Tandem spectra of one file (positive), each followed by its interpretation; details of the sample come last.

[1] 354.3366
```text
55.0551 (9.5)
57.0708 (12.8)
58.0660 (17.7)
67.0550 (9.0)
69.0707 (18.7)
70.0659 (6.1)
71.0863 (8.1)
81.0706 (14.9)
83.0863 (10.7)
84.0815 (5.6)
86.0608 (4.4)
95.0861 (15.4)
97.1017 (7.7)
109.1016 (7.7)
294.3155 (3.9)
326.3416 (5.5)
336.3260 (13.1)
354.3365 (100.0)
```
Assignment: Ion C22H44NO2+, likely [M+H]+ of C22H43NO2; structure open. (p = 0.75). Collision energy 27.5.
Peaks:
m/z 354.3365 C22H44NO2+ precursor
m/z 294.3155 C20H40N+ (C2H4O2 lost)
m/z 109.1016 C8H13+
m/z 97.1017 C7H13+
m/z 95.0861 C7H11+
m/z 86.0608 C4H8NO+
m/z 84.0815 C5H10N+
m/z 83.0863 C6H11+
m/z 81.0706 C6H9+
m/z 71.0863 C5H11+
m/z 70.0659 C4H8N+
m/z 69.0707 C5H9+
m/z 67.0550 C5H7+
m/z 58.0660 C3H8N+
m/z 57.0708 C4H9+
m/z 55.0551 C4H7+

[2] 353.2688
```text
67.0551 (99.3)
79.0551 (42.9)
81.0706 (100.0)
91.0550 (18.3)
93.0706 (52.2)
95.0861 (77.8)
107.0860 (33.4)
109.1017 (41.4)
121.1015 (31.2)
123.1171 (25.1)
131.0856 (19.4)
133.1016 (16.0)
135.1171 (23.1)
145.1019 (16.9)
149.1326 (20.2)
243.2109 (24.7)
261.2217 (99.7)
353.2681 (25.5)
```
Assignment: Tentatively the lipid MG 18:3 (C21H36O4, [M+H]+). (p = 0.57). Collision energy 27.5.
Peaks:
m/z 353.2681 C21H37O4+ precursor
m/z 261.2217 C18H29O+ (C3H8O3 lost)
m/z 243.2109 C18H27+
m/z 149.1326 C11H17+
m/z 145.1019 C11H13+
m/z 135.1171 C10H15+
m/z 133.1016 C10H13+
m/z 131.0856 C10H11+
m/z 123.1171 C9H15+
m/z 121.1015 C9H13+
m/z 109.1017 C8H13+
m/z 107.0860 C8H11+
m/z 95.0861 C7H11+
m/z 93.0706 C7H9+
m/z 91.0550 C7H7+
m/z 81.0706 C6H9+
m/z 79.0551 C6H7+
m/z 67.0551 C5H7+

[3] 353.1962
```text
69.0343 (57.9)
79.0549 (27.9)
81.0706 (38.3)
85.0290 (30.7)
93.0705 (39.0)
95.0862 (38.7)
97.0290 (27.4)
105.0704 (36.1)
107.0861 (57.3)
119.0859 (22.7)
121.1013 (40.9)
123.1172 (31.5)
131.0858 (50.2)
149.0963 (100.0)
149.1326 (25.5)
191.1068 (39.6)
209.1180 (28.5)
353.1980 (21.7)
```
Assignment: Ion formula probably C19H29O6+. (p = 0.83). Collision energy 27.5.
Peaks:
m/z 353.1980 C19H29O6+ precursor
m/z 209.1180 C12H17O3+
m/z 191.1068 C12H15O2+
m/z 149.1326 C11H17+
m/z 149.0963 C10H13O+
m/z 131.0858 C10H11+
m/z 123.1172 C9H15+
m/z 121.1013 C9H13+
m/z 119.0859 C9H11+
m/z 107.0861 C8H11+
m/z 105.0704 C8H9+
m/z 97.0290 C5H5O2+
m/z 95.0862 C7H11+
m/z 93.0705 C7H9+
m/z 85.0290 C4H5O2+
m/z 81.0706 C6H9+
m/z 79.0549 C6H7+
m/z 69.0343 C4H5O+

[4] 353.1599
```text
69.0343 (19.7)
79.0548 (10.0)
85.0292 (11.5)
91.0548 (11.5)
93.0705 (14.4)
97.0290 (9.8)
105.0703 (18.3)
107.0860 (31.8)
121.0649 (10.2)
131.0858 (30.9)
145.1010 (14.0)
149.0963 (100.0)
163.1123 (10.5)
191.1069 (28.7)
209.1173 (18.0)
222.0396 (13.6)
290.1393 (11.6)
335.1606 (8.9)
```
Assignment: Ion formula probably C18H25O7+. (p = 0.84). Collision energy 27.5.
Peaks:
m/z 209.1173 C12H17O3+
m/z 191.1069 C12H15O2+
m/z 163.1123 C11H15O+
m/z 149.0963 C10H13O+
m/z 145.1010 C11H13+
m/z 131.0858 C10H11+
m/z 121.0649 C8H9O+
m/z 107.0860 C8H11+
m/z 105.0703 C8H9+
m/z 97.0290 C5H5O2+
m/z 93.0705 C7H9+
m/z 91.0548 C7H7+
m/z 85.0292 C4H5O2+
m/z 79.0548 C6H7+
m/z 69.0343 C4H5O+

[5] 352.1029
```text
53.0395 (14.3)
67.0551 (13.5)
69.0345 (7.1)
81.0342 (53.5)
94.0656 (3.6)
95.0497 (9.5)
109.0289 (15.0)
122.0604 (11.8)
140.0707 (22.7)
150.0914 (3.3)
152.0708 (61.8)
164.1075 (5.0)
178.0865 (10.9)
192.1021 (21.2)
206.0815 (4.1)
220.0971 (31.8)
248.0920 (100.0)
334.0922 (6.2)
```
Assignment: Ion formula probably C16H18NO8+. (p = 0.78). Collision energy 27.5.
Peaks:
m/z 334.0922 C16H16NO7+ (H2O lost)
m/z 248.0920 C13H14NO4+
m/z 220.0971 C12H14NO3+
m/z 206.0815 C11H12NO3+
m/z 192.1021 C11H14NO2+
m/z 178.0865 C10H12NO2+
m/z 164.1075 C10H14NO+
m/z 152.0708 C8H10NO2+
m/z 140.0707 C7H10NO2+
m/z 122.0604 C7H8NO+
m/z 109.0289 C6H5O2+
m/z 95.0497 C6H7O+
m/z 81.0342 C5H5O+
m/z 69.0345 C4H5O+
m/z 67.0551 C5H7+
m/z 53.0395 C4H5+

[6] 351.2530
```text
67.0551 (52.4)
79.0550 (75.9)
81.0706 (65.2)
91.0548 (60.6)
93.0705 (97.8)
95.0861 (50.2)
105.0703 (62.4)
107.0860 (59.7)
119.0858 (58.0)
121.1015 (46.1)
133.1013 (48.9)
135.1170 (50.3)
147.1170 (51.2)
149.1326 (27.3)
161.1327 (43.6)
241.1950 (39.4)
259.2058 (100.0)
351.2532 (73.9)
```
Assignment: Ion C21H35O4+, likely [M+H]+ of C21H34O4; structure open. (p = 0.93). Collision energy 27.5.
Peaks:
m/z 351.2532 C21H35O4+ precursor
m/z 259.2058 C18H27O+ (C3H8O3 lost)
m/z 241.1950 C18H25+
m/z 161.1327 C12H17+
m/z 149.1326 C11H17+
m/z 147.1170 C11H15+
m/z 135.1170 C10H15+
m/z 133.1013 C10H13+
m/z 121.1015 C9H13+
m/z 119.0858 C9H11+
m/z 107.0860 C8H11+
m/z 105.0703 C8H9+
m/z 95.0861 C7H11+
m/z 93.0705 C7H9+
m/z 91.0548 C7H7+
m/z 81.0706 C6H9+
m/z 79.0550 C6H7+
m/z 67.0551 C5H7+

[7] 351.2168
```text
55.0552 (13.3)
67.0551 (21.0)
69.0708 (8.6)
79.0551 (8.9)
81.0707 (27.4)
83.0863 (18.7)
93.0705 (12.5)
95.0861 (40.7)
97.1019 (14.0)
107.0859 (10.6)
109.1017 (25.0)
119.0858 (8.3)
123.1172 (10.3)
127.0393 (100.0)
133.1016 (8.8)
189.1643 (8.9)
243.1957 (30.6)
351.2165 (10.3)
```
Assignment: Ion C20H31O5+, likely [M+H]+ of C20H30O5; structure open. (p = 0.82). Collision energy 27.5.
Peaks:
m/z 351.2165 C20H31O5+ precursor
m/z 243.1957 C14H27O3+
m/z 189.1643 C14H21+
m/z 133.1016 C10H13+
m/z 127.0393 C6H7O3+
m/z 123.1172 C9H15+
m/z 119.0858 C9H11+
m/z 109.1017 C8H13+
m/z 107.0859 C8H11+
m/z 97.1019 C7H13+
m/z 95.0861 C7H11+
m/z 93.0705 C7H9+
m/z 83.0863 C6H11+
m/z 81.0707 C6H9+
m/z 79.0551 C6H7+
m/z 69.0708 C5H9+
m/z 67.0551 C5H7+
m/z 55.0552 C4H7+

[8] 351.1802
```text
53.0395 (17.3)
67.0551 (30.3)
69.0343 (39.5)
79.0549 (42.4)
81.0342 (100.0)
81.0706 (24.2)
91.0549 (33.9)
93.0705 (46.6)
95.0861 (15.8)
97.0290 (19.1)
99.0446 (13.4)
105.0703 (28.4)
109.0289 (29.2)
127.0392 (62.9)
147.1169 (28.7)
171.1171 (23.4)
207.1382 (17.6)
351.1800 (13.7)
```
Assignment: Ion C19H27O6+, likely [M+H]+ of C19H26O6; structure open. (p = 0.72). Collision energy 27.5.
Structure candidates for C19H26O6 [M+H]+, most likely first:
0.21 C=C(C)C(=O)OC1C(O)C2OC3C=C(C)CCC3(CO)C1(C)C21CO1
0.79 other
Peaks:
m/z 351.1800 C19H27O6+ precursor
m/z 207.1382 C13H19O2+
m/z 171.1171 C13H15+
m/z 147.1169 C11H15+
m/z 127.0392 C6H7O3+
m/z 109.0289 C6H5O2+
m/z 105.0703 C8H9+
m/z 99.0446 C5H7O2+
m/z 97.0290 C5H5O2+
m/z 95.0861 C7H11+
m/z 93.0705 C7H9+
m/z 91.0549 C7H7+
m/z 81.0706 C6H9+
m/z 81.0342 C5H5O+
m/z 79.0549 C6H7+
m/z 69.0343 C4H5O+
m/z 67.0551 C5H7+
m/z 53.0395 C4H5+

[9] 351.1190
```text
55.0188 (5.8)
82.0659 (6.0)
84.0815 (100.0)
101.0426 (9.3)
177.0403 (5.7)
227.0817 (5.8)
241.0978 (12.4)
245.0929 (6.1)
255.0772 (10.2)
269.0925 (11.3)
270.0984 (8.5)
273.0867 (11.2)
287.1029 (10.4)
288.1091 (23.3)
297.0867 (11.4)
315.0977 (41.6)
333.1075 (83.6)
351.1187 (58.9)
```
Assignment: Ion C16H19N2O7+, likely [M+H]+ of C16H18N2O7; structure open. (p = 0.81). Collision energy 27.5.
Peaks:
m/z 351.1187 C16H19N2O7+ precursor
m/z 315.0977 C16H15N2O5+ (2 H2O lost)
m/z 287.1029 C15H15N2O4+ (CH2O2 + H2O lost)
m/z 270.0984 C12H16NO6+ (C4H3NO lost)
m/z 269.0925 C15H13N2O3+ (CH6O4 lost)
m/z 255.0772 C14H11N2O3+ (C2H8O4 lost)
m/z 245.0929 C13H13N2O3+
m/z 241.0978 C14H13N2O2+
m/z 227.0817 C13H11N2O2+
m/z 177.0403 C6H9O6+
m/z 84.0815 C5H10N+
m/z 82.0659 C5H8N+
m/z 55.0188 C3H3O+

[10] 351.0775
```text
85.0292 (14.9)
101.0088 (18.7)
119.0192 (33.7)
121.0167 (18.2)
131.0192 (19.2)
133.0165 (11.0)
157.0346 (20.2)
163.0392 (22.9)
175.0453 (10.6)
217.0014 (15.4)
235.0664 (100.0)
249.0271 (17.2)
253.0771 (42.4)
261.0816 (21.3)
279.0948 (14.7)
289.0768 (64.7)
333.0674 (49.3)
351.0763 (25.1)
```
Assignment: Losses from the precursor: H2O to 333.0674, C6H8O6 to 175.0453. Ranked ion formulas (unconfirmed): C17H16N2NaO3S+ (57% of fragment height). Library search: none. Collision energy 27.5.

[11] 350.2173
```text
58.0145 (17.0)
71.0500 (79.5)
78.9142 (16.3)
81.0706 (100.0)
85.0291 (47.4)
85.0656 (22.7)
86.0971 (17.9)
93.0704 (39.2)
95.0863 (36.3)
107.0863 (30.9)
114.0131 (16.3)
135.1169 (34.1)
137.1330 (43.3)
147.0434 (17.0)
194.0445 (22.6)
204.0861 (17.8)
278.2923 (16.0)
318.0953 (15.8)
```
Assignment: Ion formula probably C16H32NO7+. (p = 0.81). Collision energy 27.5.
Peaks:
m/z 137.1330 C10H17+
m/z 135.1169 C10H15+
m/z 107.0863 C8H11+
m/z 95.0863 C7H11+
m/z 93.0704 C7H9+
m/z 85.0656 C5H9O+
m/z 85.0291 C4H5O2+
m/z 81.0706 C6H9+
m/z 71.0500 C4H7O+

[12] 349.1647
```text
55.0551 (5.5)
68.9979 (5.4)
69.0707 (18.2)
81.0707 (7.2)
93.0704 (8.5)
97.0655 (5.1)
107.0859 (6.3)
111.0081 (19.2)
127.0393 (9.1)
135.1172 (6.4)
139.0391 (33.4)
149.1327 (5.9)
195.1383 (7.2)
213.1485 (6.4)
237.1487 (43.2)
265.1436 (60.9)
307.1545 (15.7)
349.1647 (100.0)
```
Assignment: Ion C19H25O6+, likely [M+H]+ of C19H24O6; structure open. (p = 0.84). Collision energy 27.5.
Structure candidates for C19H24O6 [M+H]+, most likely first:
0.19 O=c1cc(O)cc(CCCCCCCCCc2cc(O)cc(=O)o2)o1 (in silico)
0.81 other
Peaks:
m/z 349.1647 C19H25O6+ precursor
m/z 307.1545 C17H23O5+ (C2H2O lost)
m/z 265.1436 C15H21O4+ (C4H4O2 lost)
m/z 237.1487 C14H21O3+
m/z 213.1485 C12H21O3+
m/z 195.1383 C12H19O2+
m/z 149.1327 C11H17+
m/z 139.0391 C7H7O3+
m/z 135.1172 C10H15+
m/z 127.0393 C6H7O3+
m/z 111.0081 C5H3O3+
m/z 107.0859 C8H11+
m/z 97.0655 C6H9O+
m/z 93.0704 C7H9+
m/z 81.0707 C6H9+
m/z 69.0707 C5H9+
m/z 68.9979 C3HO2+
m/z 55.0551 C4H7+

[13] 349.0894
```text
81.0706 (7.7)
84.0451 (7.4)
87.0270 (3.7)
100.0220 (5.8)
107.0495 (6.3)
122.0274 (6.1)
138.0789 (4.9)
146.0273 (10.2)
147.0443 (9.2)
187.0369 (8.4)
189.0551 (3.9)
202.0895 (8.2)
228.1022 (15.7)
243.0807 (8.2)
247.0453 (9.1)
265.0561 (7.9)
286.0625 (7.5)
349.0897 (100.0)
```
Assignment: Losses from the precursor: C6H10O5 to 187.0369. By mass alone: 107.0495 C7H7O+, 84.0451 C4H6NO+. No formula scored well. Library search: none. Collision energy 27.5.

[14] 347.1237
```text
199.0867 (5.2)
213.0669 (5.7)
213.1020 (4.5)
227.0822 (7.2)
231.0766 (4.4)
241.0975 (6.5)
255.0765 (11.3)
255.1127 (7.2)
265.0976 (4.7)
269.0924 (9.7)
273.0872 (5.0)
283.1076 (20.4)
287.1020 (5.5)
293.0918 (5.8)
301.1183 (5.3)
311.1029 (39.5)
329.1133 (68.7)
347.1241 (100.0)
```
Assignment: Ion C17H19N2O6+, likely [M+H]+ of C17H18N2O6; structure open. (p = 0.87). Collision energy 27.5.
Structure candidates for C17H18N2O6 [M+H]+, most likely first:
0.20 O=Cc1cc(CCC(=O)O)c(Cc2[nH]c(C=O)cc2CCC(=O)O)[nH]1
0.80 other
Peaks:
m/z 347.1241 C17H19N2O6+ precursor
m/z 329.1133 C17H17N2O5+ (H2O lost)
m/z 311.1029 C17H15N2O4+ (2 H2O lost)
m/z 301.1183 C16H17N2O4+ (CH2O2 lost)
m/z 283.1076 C16H15N2O3+ (CH2O2 + H2O lost)
m/z 273.0872 C14H13N2O4+ (C3H6O2 lost)
m/z 269.0924 C15H13N2O3+ (C2H6O3 lost)
m/z 265.0976 C16H13N2O2+ (CH6O4 lost)
m/z 255.1127 C15H15N2O2+ (C2H4O4 lost)
m/z 255.0765 C14H11N2O3+ (C3H8O3 lost)
m/z 241.0975 C14H13N2O2+
m/z 231.0766 C12H11N2O3+
m/z 227.0822 C13H11N2O2+
m/z 213.1020 C13H13N2O+
m/z 213.0669 C12H9N2O2+
m/z 199.0867 C12H11N2O+

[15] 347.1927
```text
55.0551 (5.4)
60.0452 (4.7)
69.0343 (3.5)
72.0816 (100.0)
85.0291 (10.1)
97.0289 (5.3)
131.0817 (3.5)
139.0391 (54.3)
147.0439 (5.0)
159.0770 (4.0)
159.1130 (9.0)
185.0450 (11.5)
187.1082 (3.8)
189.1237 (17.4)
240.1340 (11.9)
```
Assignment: Ion C14H27N4O6+, likely [M+H]+ of C14H26N4O6; structure open. (p = 0.71). Collision energy 27.5.
Peaks:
m/z 189.1237 C8H17N2O3+
m/z 185.0450 C8H9O5+
m/z 159.1130 C7H15N2O2+
m/z 159.0770 C6H11N2O3+
m/z 147.0439 C9H7O2+
m/z 139.0391 C7H7O3+
m/z 97.0289 C5H5O2+
m/z 85.0291 C4H5O2+
m/z 72.0816 C4H10N+
m/z 60.0452 C2H6NO+
m/z 55.0551 C4H7+

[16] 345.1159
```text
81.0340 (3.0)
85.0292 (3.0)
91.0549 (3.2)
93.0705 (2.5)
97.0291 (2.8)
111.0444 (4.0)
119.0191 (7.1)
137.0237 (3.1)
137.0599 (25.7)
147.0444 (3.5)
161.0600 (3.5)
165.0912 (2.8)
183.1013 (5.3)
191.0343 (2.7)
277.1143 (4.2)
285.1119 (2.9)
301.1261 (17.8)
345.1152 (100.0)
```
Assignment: Losses from the precursor: CO2 to 301.1261. By mass alone: 111.0444 C6H7O2+, 97.0291 C5H5O2+, 93.0705 C7H9+, 91.0549 C7H7+, 81.0340 C5H5O+. Ranked ion formulas (unconfirmed): C13H22NaO9+ (64% of fragment height); C19H21O4S+ (64% of fragment height). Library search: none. Collision energy 27.5.

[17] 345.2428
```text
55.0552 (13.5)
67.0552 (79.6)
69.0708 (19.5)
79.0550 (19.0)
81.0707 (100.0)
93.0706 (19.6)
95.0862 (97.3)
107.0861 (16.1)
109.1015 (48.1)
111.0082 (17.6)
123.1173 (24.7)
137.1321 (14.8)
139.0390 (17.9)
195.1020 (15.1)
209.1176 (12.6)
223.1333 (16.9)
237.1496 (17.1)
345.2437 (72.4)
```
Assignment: Ion C22H33O3+, likely [M+H]+ of C22H32O3; structure open. (p = 0.82). Collision energy 27.5.
Structure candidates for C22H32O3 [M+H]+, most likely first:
0.14 CCC=CCC=CCC=CCCCCCCCc1cc(O)cc(=O)o1 (in silico)
0.86 other
Peaks:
m/z 345.2437 C22H33O3+ precursor
m/z 237.1496 C14H21O3+
m/z 223.1333 C13H19O3+
m/z 209.1176 C12H17O3+
m/z 195.1020 C11H15O3+
m/z 139.0390 C7H7O3+
m/z 137.1321 C10H17+
m/z 123.1173 C9H15+
m/z 111.0082 C5H3O3+
m/z 109.1015 C8H13+
m/z 107.0861 C8H11+
m/z 95.0862 C7H11+
m/z 93.0706 C7H9+
m/z 81.0707 C6H9+
m/z 79.0550 C6H7+
m/z 69.0708 C5H9+
m/z 67.0552 C5H7+
m/z 55.0552 C4H7+

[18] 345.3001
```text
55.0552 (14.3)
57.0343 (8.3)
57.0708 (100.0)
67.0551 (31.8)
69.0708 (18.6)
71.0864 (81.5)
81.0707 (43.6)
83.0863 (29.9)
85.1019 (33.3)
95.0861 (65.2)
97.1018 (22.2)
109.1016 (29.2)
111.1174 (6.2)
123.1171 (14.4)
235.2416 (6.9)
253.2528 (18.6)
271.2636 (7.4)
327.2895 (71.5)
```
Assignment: Probably MG 17:0, C20H40O4, as [M+H]+. (p = 0.78). Collision energy 27.5.
Peaks:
m/z 327.2895 C20H39O3+ (H2O lost)
m/z 271.2636 C17H35O2+ (C3H6O2 lost)
m/z 253.2528 C17H33O+ (C3H8O3 lost)
m/z 123.1171 C9H15+
m/z 111.1174 C8H15+
m/z 109.1016 C8H13+
m/z 97.1018 C7H13+
m/z 95.0861 C7H11+
m/z 85.1019 C6H13+
m/z 83.0863 C6H11+
m/z 81.0707 C6H9+
m/z 71.0864 C5H11+
m/z 69.0708 C5H9+
m/z 67.0551 C5H7+
m/z 57.0708 C4H9+
m/z 57.0343 C3H5O+
m/z 55.0552 C4H7+

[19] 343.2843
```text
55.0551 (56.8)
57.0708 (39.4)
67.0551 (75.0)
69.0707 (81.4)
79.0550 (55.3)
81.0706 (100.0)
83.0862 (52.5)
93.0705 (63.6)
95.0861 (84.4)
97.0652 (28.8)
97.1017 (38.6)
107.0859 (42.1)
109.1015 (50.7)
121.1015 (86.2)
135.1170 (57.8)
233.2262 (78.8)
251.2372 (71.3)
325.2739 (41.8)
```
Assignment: Tentatively Eicosanedioic acid, O=C(O)CCCCCCCCCCCCCCCCCCC(=O)O or a related isomer (C20H38O4, [M+H]+). (p = 0.51). Collision energy 27.5.
Structure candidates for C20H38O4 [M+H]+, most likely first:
0.42 Eicosanedioic acid, O=C(O)CCCCCCCCCCCCCCCCCCC(=O)O
0.58 other
Peaks:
m/z 325.2739 C20H37O3+ (H2O lost)
m/z 251.2372 C17H31O+ (C3H8O3 lost)
m/z 233.2262 C17H29+
m/z 135.1170 C10H15+
m/z 121.1015 C9H13+
m/z 109.1015 C8H13+
m/z 107.0859 C8H11+
m/z 97.1017 C7H13+
m/z 97.0652 C6H9O+
m/z 95.0861 C7H11+
m/z 93.0705 C7H9+
m/z 83.0862 C6H11+
m/z 81.0706 C6H9+
m/z 79.0550 C6H7+
m/z 69.0707 C5H9+
m/z 67.0551 C5H7+
m/z 57.0708 C4H9+
m/z 55.0551 C4H7+

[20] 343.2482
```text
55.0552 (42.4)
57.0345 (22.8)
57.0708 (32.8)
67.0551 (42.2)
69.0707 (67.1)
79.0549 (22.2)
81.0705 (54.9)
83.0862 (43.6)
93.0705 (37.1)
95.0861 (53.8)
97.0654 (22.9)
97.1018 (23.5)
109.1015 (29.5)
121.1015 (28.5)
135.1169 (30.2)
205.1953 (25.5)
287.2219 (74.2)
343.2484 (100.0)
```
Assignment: Ion C19H35O5+, likely [M+H]+ of C19H34O5; structure open. (p = 0.81). Collision energy 27.5.
Peaks:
m/z 343.2484 C19H35O5+ precursor
m/z 287.2219 C16H31O4+ (C3H4O lost)
m/z 205.1953 C15H25+
m/z 135.1169 C10H15+
m/z 121.1015 C9H13+
m/z 109.1015 C8H13+
m/z 97.1018 C7H13+
m/z 97.0654 C6H9O+
m/z 95.0861 C7H11+
m/z 93.0705 C7H9+
m/z 83.0862 C6H11+
m/z 81.0705 C6H9+
m/z 79.0549 C6H7+
m/z 69.0707 C5H9+
m/z 67.0551 C5H7+
m/z 57.0708 C4H9+
m/z 57.0345 C3H5O+
m/z 55.0552 C4H7+

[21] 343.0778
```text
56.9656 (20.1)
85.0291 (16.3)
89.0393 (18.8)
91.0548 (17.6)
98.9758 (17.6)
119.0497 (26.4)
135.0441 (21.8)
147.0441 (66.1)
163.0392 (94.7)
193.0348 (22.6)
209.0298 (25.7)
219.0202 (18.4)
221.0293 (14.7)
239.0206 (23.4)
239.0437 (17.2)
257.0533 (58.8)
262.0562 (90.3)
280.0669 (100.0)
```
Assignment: By mass alone: 91.0548 C7H7+, 89.0393 C7H5+, 85.0291 C4H5O2+. Ranked ion formulas (unconfirmed): C13H15N2O9+ (81% of fragment height). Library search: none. Collision energy 27.5.

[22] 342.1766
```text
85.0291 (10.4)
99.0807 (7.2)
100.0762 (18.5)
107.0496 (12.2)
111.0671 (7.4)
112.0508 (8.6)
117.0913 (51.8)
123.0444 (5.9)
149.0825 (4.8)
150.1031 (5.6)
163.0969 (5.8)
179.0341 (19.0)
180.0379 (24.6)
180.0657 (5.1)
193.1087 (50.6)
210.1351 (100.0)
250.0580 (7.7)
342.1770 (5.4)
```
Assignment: Losses from the precursor: C5H8O4 to 210.1351. By mass alone: 163.0969 C7H15O4+, 150.1031 C8H12N3+, 123.0444 C7H7O2+, 117.0913 C6H13O2+, 112.0508 C4H6N3O+, 111.0671 C4H7N4+, 107.0496 C7H7O+, 100.0762 C5H10NO+, 99.0807 C6H11O+, 85.0291 C4H5O2+. No formula scored well. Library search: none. Collision energy 27.5.

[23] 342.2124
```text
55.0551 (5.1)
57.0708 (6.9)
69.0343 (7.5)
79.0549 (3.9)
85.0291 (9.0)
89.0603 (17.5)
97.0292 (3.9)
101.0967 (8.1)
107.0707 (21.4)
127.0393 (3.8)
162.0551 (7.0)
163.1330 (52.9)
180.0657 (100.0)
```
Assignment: Ion formula probably C14H32NO8+. (p = 0.65). Collision energy 27.5.
Peaks:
m/z 180.0657 C9H10NO3+
m/z 163.1330 C8H19O3+
m/z 162.0551 C9H8NO2+
m/z 107.0707 C4H11O3+
m/z 101.0967 C6H13O+
m/z 89.0603 C4H9O2+
m/z 85.0291 C4H5O2+
m/z 69.0343 C4H5O+
m/z 57.0708 C4H9+
m/z 55.0551 C4H7+

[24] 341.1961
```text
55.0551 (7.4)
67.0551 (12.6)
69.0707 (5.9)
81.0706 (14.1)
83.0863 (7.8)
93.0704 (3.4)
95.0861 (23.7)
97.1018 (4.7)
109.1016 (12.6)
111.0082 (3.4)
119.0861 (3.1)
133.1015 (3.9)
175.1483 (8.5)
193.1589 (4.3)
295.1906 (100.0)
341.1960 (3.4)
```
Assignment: Ion formula probably C18H29O6+. (p = 0.85). Collision energy 27.5.
Peaks:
m/z 341.1960 C18H29O6+ precursor
m/z 295.1906 C17H27O4+ (CH2O2 lost)
m/z 193.1589 C13H21O+
m/z 175.1483 C13H19+
m/z 109.1016 C8H13+
m/z 97.1018 C7H13+
m/z 95.0861 C7H11+
m/z 83.0863 C6H11+
m/z 81.0706 C6H9+
m/z 69.0707 C5H9+
m/z 67.0551 C5H7+
m/z 55.0551 C4H7+

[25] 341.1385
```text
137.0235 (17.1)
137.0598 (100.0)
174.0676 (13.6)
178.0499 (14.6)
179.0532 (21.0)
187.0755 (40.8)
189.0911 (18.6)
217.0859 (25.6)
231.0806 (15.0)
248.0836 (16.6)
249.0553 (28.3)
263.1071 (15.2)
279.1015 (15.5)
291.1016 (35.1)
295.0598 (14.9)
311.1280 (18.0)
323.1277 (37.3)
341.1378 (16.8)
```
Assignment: [M+H-H2O]+ of C20H22O6; best candidate, uncertain: pinoresinol, COc1cc(C2OCC3C(c4ccc(O)c(OC)c4)OCC23)ccc1O. (p = 0.69). Collision energy 27.5.
Structure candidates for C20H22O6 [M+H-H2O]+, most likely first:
0.69 pinoresinol, COc1cc(C2OCC3C(c4ccc(O)c(OC)c4)OCC23)ccc1O
0.08 COc1cc(C2c3cc(O)c(OC)cc3CC3C(O)OCC23)ccc1O
0.07 COc1cc(C2c3cc(O)c(OC)cc3C(O)C3COCC23)ccc1O
0.16 other
Peaks:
m/z 341.1378 C20H21O5+ precursor
m/z 311.1280 C19H19O4+ (CH2O lost)
m/z 291.1016 C19H15O3+ (CH6O2 lost)
m/z 279.1015 C18H15O3+ (C2H6O2 lost)
m/z 263.1071 C18H15O2+ (C2H6O3 lost)
m/z 248.0836 C17H12O2+•
m/z 231.0806 C17H11O+
m/z 217.0859 C13H13O3+
m/z 189.0911 C12H13O2+
m/z 187.0755 C12H11O2+
m/z 174.0676 C11H10O2+•
m/z 137.0598 C8H9O2+
m/z 137.0235 C7H5O3+

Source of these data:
Organism listed for the study: Nephrolepis auriculata
Instrument: Q Exactive
Project: Reference metabolome of Nephrolepis auriculata, several tissues, redundant spectra removed
